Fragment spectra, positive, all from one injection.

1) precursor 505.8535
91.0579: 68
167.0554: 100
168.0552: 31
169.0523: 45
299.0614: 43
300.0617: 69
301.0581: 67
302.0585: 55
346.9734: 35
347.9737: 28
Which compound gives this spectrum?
No confident match or formula. It comes off at 21.3 min.

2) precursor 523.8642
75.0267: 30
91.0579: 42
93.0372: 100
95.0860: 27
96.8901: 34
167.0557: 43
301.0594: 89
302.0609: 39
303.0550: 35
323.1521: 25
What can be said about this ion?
By mass alone: 95.0860 C7H11+. It comes off at 21.3 min.

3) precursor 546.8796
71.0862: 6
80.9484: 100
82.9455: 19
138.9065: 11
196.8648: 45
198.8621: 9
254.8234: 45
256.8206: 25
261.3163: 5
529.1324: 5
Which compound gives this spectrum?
Reads as inorganic or metal-containing ion. Estimated probability 0.65. It comes off at 21.3 min.

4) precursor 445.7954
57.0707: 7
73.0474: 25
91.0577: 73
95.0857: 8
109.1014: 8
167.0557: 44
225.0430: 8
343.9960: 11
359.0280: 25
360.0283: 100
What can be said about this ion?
By mass alone: 109.1014 C8H13+, 95.0857 C7H11+, 57.0707 C4H9+. It comes off at 21.4 min.

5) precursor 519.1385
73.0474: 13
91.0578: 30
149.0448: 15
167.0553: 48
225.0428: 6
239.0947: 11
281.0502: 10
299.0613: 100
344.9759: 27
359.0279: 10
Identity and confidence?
Reads as siloxane background ion. Estimated probability 0.95. It comes off at 21.4 min.

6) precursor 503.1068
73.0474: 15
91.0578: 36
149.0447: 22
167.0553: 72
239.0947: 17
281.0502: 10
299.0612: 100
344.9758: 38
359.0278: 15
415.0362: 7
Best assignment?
Reads as siloxane background ion. Estimated probability 0.95. It comes off at 21.4 min.

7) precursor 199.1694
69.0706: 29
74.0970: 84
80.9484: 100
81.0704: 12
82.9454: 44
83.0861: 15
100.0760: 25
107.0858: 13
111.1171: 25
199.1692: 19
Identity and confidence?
Likely formula C12H22O2 ([M+H]+, ion C12H23O2+). Much of the strong signal is not assigned to this ion. It comes off at 21.4 min.

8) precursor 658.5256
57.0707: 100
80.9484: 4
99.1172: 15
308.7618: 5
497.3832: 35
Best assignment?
Tentatively CCCCC(CC)C(=O)OCC(COC(=O)C(CC)CCCC)(COC(=O)C(CC)CCCC)COC(=O)C(CC)CCCC or a related isomer (C37H68O8, [M+NH4]+). Estimated probability 0.51. It comes off at 21.5 min.
Candidates for C37H68O8 [M+NH4]+, with the chance of each: 0.43 CCCCC(CC)C(=O)OCC(COC(=O)C(CC)CCCC)(COC(=O)C(CC)CCCC)COC(=O)C(CC)CCCC; 0.13 CCCC(CCC)C(=O)OCC(COC(=O)C(CCC)CCC)(COC(=O)C(CCC)CCC)COC(=O)C(CCC)CCC; 0.05 CC(C)C(C(=O)OCC(COC(=O)C(C(C)C)C(C)C)(COC(=O)C(C(C)C)C(C)C)COC(=O)C(C(C)C)C(C)C)C(C)C; 0.04 [3-octanoyloxy-2,2-bis(octanoyloxymethyl)propyl] octanoate, CCCCCCCC(=O)OCC(COC(=O)CCCCCCC)(COC(=O)CCCCCCC)COC(=O)CCCCCCC; 0.35 other
Fragment ions: 497.3832: C29H53O6+; 99.1172: C7H15+; 57.0707: C4H9+

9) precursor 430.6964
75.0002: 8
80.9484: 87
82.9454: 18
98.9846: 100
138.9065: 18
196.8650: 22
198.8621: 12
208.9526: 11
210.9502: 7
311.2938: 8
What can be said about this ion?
Reads as inorganic or metal-containing ion. Estimated probability 0.80. It comes off at 21.5 min.

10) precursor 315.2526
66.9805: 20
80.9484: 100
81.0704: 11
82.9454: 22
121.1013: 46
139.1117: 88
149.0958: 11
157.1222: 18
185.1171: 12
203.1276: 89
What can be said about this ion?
Likely formula C18H34O4 ([M+H]+, ion C18H35O4+). Likely class: Fatty Acyls. Estimated probability 1.00. It comes off at 21.5 min.
Candidates for C18H34O4 [M+H]+, with the chance of each: 0.28 Dibutyl sebacate, CCCCOC(=O)CCCCCCCCC(=O)OCCCC; 0.06 bis(2-methylpropyl) decanedioate, CC(C)COC(=O)CCCCCCCCC(=O)OCC(C)C; 0.03 1-O-butyl 10-O-(2-methylpropyl) decanedioate, CCCCOC(=O)CCCCCCCCC(=O)OCC(C)C; 0.63 other
Fragment ions: 203.1276: C10H19O4+; 185.1171: C10H17O3+; 157.1222: C9H17O2+; 149.0958: C10H13O+; 139.1117: C9H15O+; 121.1013: C9H13+; 81.0704: C6H9+

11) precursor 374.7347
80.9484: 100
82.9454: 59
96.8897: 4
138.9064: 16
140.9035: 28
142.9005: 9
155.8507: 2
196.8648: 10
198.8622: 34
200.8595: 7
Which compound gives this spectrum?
Reads as inorganic or metal-containing ion. Estimated probability 0.80. It comes off at 21.5 min.

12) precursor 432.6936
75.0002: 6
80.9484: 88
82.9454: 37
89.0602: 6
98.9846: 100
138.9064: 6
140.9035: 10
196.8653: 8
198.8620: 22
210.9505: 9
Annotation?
Reads as inorganic or metal-containing ion. Estimated probability 0.80. It comes off at 21.6 min.

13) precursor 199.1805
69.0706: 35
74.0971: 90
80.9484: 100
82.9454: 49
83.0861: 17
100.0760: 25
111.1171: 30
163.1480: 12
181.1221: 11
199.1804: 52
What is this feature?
Ion formula probably C11H23N2O+. This ion alone may not settle the call. Estimated probability 0.70. It comes off at 21.6 min.
Fragment ions: 199.1804: precursor; 111.1171: C8H15+ (loss of C3H8N2O); 100.0760: C5H10NO+ (loss of C6H13N); 83.0861: C6H11+; 74.0971: C4H12N+; 69.0706: C5H9+

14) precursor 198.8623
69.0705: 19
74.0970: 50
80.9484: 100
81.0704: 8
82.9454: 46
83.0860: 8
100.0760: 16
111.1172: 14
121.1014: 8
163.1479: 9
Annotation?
Unknown. It comes off at 21.6 min.

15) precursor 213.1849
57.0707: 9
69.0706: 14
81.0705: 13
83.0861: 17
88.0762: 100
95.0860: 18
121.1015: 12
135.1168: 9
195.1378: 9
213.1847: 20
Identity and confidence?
Composition C13H25O2+; not identified further. It comes off at 21.7 min.

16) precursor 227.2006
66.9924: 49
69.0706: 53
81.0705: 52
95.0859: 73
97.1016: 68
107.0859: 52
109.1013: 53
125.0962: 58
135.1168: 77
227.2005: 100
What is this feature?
Composition C14H27O2+; not identified further. Estimated probability 1.00. It comes off at 21.7 min.
Fragment ions: 227.2005: precursor; 125.0962: C8H13O+; 109.1013: C8H13+; 107.0859: C8H11+; 97.1016: C7H13+; 95.0859: C7H11+; 81.0705: C6H9+; 69.0706: C5H9+

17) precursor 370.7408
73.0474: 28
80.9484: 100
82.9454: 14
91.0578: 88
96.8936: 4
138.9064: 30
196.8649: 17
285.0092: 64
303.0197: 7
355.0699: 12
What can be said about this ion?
Probably not a sample metabolite as such: salt cluster ion, Cl6Na7+. Estimated probability 0.61. It comes off at 21.7 min.

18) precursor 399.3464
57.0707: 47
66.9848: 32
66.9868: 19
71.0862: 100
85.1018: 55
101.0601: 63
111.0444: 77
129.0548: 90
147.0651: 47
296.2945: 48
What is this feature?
Likely formula C24H46O4 ([M+H]+, ion C24H47O4+). Estimated probability 0.96. It comes off at 21.8 min.
Candidates for C24H46O4 [M+H]+, with the chance of each: 0.16 bis(7-methyloctyl) hexanedioate, CC(C)CCCCCCOC(=O)CCCCC(=O)OCCCCCCC(C)C; 0.03 dinonyl hexanedioate, CCCCCCCCCOC(=O)CCCCC(=O)OCCCCCCCCC; 0.81 other
Fragment ions: 147.0651: C6H11O4+; 129.0548: C6H9O3+; 111.0444: C6H7O2+; 101.0601: C5H9O2+; 85.1018: C6H13+; 71.0862: C5H11+; 57.0707: C4H9+

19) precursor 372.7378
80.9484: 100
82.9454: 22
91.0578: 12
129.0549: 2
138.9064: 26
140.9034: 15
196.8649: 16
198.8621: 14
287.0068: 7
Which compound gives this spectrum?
Reads as inorganic or metal-containing ion. Estimated probability 0.80. It comes off at 21.8 min.

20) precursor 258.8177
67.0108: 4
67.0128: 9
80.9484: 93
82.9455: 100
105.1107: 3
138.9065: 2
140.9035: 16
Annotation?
Reads as inorganic or metal-containing ion. Estimated probability 0.80. It comes off at 21.8 min.

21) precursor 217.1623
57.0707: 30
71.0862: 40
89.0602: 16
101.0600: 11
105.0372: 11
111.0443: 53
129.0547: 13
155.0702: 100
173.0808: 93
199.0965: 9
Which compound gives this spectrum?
By mass alone: 71.0862 C5H11+, 57.0707 C4H9+. It comes off at 21.8 min.

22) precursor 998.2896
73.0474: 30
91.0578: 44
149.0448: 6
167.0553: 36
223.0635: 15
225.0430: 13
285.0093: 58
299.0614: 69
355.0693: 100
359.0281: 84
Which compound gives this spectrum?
Reads as siloxane background ion. Estimated probability 0.95. It comes off at 21.8 min.

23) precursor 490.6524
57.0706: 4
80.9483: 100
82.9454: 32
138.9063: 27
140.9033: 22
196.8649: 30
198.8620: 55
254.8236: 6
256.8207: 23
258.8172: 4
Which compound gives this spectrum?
Reads as inorganic or metal-containing ion. Estimated probability 0.80. It comes off at 21.8 min.

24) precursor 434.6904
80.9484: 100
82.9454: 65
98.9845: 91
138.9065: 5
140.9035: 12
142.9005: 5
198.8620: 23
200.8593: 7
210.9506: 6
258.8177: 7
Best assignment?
Reads as inorganic or metal-containing ion. Estimated probability 0.80. It comes off at 21.9 min.

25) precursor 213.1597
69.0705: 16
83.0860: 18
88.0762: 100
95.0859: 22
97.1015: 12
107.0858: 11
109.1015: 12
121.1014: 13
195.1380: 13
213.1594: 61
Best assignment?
Likely formula C11H20N2O2 ([M+H]+, ion C11H21N2O2+). Estimated probability 0.70. It comes off at 21.9 min.
Fragment ions: 213.1594: precursor; 121.1014: C9H13+ (loss of C2H8N2O2); 109.1015: C8H13+; 107.0858: C8H11+; 97.1015: C7H13+; 95.0859: C7H11+; 88.0762: C4H10NO+; 83.0860: C6H11+; 69.0705: C5H9+

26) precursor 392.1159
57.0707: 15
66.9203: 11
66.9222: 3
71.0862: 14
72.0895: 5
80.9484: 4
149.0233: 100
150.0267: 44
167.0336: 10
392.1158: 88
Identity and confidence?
By mass alone: 71.0862 C5H11+, 57.0707 C4H9+. It comes off at 21.9 min.

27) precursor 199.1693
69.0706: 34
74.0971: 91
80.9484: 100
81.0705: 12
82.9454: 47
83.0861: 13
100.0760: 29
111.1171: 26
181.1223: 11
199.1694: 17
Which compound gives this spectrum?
Likely formula C12H22O2 ([M+H]+, ion C12H23O2+). Much of the strong signal is not assigned to this ion. It comes off at 22.0 min.

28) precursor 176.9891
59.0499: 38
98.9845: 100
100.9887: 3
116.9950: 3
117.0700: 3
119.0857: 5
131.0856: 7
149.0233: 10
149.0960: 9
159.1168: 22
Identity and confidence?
Unassigned. It comes off at 22.0 min.

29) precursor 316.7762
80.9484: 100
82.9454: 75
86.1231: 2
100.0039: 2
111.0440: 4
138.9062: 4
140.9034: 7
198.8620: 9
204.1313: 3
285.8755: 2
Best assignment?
Reads as inorganic or metal-containing ion. Estimated probability 0.80. It comes off at 22.0 min.

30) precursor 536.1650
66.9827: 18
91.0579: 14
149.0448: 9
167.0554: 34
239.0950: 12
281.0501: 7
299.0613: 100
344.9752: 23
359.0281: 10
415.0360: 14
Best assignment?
Reads as siloxane background ion. Estimated probability 0.95. It comes off at 22.1 min.

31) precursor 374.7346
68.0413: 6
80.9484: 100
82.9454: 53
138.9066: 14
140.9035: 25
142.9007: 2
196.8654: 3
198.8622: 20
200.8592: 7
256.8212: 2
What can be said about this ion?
Reads as inorganic or metal-containing ion. Estimated probability 0.80. It comes off at 22.1 min.

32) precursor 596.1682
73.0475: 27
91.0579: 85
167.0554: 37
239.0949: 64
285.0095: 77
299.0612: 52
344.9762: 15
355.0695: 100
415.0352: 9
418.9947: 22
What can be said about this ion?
Reads as siloxane background ion. Estimated probability 0.95. It comes off at 22.1 min.

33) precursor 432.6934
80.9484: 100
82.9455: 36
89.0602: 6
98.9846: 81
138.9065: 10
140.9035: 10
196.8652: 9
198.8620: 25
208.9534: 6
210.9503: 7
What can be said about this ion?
Reads as inorganic or metal-containing ion. Estimated probability 0.80. It comes off at 22.2 min.

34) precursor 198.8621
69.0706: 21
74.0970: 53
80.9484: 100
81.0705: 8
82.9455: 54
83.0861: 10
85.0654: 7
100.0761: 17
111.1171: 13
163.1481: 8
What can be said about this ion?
No annotation. It comes off at 22.2 min.

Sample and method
Acquired on: Q Exactive
Study design: Spatial metabolomics of deep-sea mussel gill tissue hosting intracellular symbiotic bacteria. The UPLC-MS/MS assay profiles gill filament extracts from several Bathymodiolus and related mussel species, alongside blanks.
Run type: blank
Title: MetaboLights MTBLS746 - GNPS Spatial metabolomics of in situ, host-microbe interactions (UPLC-MS/MS assay)
Accession: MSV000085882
